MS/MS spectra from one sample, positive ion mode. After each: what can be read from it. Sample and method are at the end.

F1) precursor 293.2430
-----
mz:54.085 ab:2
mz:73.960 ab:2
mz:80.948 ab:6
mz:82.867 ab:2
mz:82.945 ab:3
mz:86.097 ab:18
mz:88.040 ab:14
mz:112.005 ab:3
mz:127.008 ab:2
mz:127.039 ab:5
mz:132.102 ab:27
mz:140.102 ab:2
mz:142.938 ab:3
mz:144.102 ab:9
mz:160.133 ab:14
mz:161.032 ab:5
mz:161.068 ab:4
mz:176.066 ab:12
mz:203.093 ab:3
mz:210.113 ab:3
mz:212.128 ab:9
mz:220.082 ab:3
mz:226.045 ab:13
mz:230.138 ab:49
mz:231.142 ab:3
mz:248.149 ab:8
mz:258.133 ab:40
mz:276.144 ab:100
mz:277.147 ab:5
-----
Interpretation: Small ions: 160.133 C8H18NO2+, 132.102 C6H14NO2+, 88.040 C3H6NO2+, 86.097 C5H12N+. No confident formula. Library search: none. It comes off at 0.3 min.

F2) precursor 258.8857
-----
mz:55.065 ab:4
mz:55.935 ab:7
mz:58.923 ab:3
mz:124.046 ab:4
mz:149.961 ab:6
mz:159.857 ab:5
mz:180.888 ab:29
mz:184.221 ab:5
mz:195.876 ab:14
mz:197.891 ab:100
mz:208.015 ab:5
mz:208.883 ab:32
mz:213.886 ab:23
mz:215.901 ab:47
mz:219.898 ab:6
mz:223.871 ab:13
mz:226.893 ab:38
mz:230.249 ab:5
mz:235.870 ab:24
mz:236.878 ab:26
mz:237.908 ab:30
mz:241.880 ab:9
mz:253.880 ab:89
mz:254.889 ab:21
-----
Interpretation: Likely inorganic or metal-containing ion. Confidence 0.80. It comes off at 8.6 min.

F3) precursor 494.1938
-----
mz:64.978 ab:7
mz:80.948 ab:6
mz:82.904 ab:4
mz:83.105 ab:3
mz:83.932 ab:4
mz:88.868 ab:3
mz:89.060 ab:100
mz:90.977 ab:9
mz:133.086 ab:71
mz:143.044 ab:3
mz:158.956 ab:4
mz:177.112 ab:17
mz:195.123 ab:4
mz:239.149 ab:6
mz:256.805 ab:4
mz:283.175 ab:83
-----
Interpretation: Small ions: 133.086 C6H13O3+, 89.060 C4H9O2+. Candidate ion formulas, none certain: C24H33NO8P+ (score 0.43, explains 68%). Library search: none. It comes off at 6.5 min.

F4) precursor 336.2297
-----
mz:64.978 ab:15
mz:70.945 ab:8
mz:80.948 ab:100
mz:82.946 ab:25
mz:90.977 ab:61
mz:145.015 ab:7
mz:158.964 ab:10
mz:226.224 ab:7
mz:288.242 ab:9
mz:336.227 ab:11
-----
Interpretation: Tentative composition C18H35KNO2+. Another ion of the same compound would help confirm this. Some main peaks are unassigned, so the spectrum may be mixed. It comes off at 5.6 min.

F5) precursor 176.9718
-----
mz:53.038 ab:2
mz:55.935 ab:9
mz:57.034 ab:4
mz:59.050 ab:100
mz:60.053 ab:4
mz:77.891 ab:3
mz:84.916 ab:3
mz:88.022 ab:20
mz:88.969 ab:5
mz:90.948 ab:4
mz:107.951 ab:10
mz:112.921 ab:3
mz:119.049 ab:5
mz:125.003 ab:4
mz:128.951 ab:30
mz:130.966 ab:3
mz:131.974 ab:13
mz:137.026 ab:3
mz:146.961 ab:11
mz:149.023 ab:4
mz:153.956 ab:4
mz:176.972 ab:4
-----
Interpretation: Likely iron adduct ion: FeC3H7NO4+. Confidence 0.91. It comes off at 3.0 min.

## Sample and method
Source: Homo sapiens
Acquired on: Q Exactive
Material: blood plasma
Dataset: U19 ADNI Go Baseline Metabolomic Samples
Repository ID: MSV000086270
